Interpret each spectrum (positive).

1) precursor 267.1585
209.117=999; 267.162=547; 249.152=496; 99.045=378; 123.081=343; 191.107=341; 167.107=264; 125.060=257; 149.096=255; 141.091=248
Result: Fragments with one fitting formula: 149.096 C10H13O+, 141.091 C8H13O2+, 125.060 C7H9O2+, 99.045 C5H7O2+. Retention 2.0 min.

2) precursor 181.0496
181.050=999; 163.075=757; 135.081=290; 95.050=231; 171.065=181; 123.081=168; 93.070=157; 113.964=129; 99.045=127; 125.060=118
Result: Composition C9H9O4+; not identified further. Possibly formed in the source. Retention 2.1 min.

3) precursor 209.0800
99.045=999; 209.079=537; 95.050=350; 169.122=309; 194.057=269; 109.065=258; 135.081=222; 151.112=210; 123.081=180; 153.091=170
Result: Fragments with one fitting formula: 109.065 C7H9O+, 99.045 C5H7O2+, 95.050 C6H7O+. Retention 1.9 min.

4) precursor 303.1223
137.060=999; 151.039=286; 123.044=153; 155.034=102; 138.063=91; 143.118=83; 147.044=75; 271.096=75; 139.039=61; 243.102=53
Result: C17H19O5+; most likely C17H18O5 as [M+H]+. No structure assigned. Retention 1.8 min.
Peak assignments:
- 123.044: C7H7O2+
- 137.060: C8H9O2+
- 139.039: C7H7O3+
- 147.044: C9H7O2+
- 151.039: C8H7O3+
- 155.034: C7H7O4+
- 243.102: C15H15O3+ (loss of C2H4O2)

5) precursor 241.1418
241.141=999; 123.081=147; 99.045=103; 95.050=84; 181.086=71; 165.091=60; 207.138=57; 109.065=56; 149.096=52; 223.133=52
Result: Precursor loses H2O to 223.133. Fragments with one fitting formula: 149.096 C10H13O+, 109.065 C7H9O+. Retention 1.9 min.

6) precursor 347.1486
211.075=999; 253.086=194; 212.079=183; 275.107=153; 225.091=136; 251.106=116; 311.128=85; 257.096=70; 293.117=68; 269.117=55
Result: Tentatively Oc1ccc2cc1-c1cc(ccc1O)CC(O)C(O)CC(O)C(O)C2 or a related isomer (C19H22O6, [M+H]+). Retention 2.0 min.
Peak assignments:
- 211.075: C14H11O2+
- 225.091: C15H13O2+
- 251.106: C17H15O2+ (loss of C2H8O4)
- 253.086: C16H13O3+ (loss of C3H10O3)
- 257.096: C19H13O+ (loss of H10O5)
- 269.117: C17H17O3+ (loss of C2H6O3)
- 275.107: C19H15O2+ (loss of H8O4)
- 293.117: C19H17O3+ (loss of 3 H2O)
- 311.128: C19H19O4+ (loss of 2 H2O)
Ranked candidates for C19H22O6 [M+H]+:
- Oc1ccc2cc1-c1cc(ccc1O)CC(O)C(O)CC(O)C(O)C2: 0.35
- Oc1ccc2cc1-c1cc(ccc1O)CC(O)C(O)C(O)CC(O)C2: 0.11
- not listed: 0.54

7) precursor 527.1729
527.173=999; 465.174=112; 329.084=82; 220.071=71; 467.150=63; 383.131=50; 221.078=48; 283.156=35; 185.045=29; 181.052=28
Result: C22H32NaO13+; most likely C22H32O13 as [M+Na]+. No structure assigned. Retention 2.0 min.
Peak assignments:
- 185.045: C8H9O5+
- 220.071: C10H13NaO4+•
- 221.078: C10H14NaO4+
- 329.084: C12H18NaO9+
- 383.131: C16H24NaO9+
- 465.174: C21H30NaO10+ (loss of CH2O3)
- 527.173: C22H32NaO13+ precursor
Ranked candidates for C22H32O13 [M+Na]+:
- COc1cc(CC(O)CO)ccc1OC1OC(COC(=O)CC(C)(O)CC(=O)O)C(O)C(O)C1O (in silico): 0.10
- not listed: 0.90

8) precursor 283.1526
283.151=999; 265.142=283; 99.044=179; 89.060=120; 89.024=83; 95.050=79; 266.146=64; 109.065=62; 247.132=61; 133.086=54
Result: C13H24NaO5+; most likely C13H24O5 as [M+Na]+. No structure assigned. Retention 2.0 min.
Peak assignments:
- 89.024: C3H5O3+
- 89.060: C4H9O2+
- 95.050: C6H7O+
- 99.044: C5H7O2+
- 109.065: C7H9O+
- 265.142: C13H22NaO4+ (loss of H2O)
- 283.151: C13H24NaO5+ precursor

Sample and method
Source given for the study: environmental samples
Acquired on: Q Exactive
Study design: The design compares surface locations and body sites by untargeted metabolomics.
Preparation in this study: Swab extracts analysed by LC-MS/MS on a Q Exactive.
Material: car surface swab
Title: MS Human habitat Group 3
Accession: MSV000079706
